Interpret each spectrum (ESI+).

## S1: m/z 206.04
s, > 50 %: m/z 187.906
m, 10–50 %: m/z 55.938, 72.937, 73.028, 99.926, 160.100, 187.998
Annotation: Likely inorganic or metal-containing ion. A better scan would help confirm this. RT = 50 s

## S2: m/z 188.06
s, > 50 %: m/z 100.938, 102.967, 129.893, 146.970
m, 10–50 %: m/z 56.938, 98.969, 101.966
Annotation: Likely inorganic or metal-containing ion. A better scan would help confirm this. RT = 50 s

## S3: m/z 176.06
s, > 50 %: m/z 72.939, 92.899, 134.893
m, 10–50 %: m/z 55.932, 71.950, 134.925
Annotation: Likely inorganic or metal-containing ion. RT = 50 s

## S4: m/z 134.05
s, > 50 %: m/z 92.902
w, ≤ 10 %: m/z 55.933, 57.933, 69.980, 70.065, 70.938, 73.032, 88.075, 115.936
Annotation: Likely inorganic or metal-containing ion. RT = 50 s

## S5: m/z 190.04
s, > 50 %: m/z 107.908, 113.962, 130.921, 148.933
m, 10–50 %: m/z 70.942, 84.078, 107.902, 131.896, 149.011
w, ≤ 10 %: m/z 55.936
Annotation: Likely inorganic or metal-containing ion. A better scan would help confirm this. The spectrum may be mixed. RT = 50 s

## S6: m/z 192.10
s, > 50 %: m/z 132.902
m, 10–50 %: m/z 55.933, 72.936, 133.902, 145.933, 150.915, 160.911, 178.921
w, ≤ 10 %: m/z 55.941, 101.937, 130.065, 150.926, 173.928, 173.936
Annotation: Likely inorganic or metal-containing ion. The spectrum may be mixed. RT = 50 s

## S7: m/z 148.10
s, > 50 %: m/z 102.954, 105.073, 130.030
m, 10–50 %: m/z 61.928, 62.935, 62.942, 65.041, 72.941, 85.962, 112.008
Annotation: Likely inorganic or metal-containing ion. A better scan would help confirm this. RT = 50 s

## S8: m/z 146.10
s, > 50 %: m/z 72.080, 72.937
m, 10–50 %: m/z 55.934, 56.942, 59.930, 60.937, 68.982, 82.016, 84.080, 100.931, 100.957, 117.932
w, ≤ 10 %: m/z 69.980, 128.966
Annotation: Likely inorganic or metal-containing ion. A better scan would help confirm this. RT = 50 s

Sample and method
Sample origin: Mus musculus
Acquired on: ABI Sciex 5600 TripleTOF
Treatment: none (chow diet)
Genotype: Ahr heterozygous (Ahr+/-)
Material: serum
Sample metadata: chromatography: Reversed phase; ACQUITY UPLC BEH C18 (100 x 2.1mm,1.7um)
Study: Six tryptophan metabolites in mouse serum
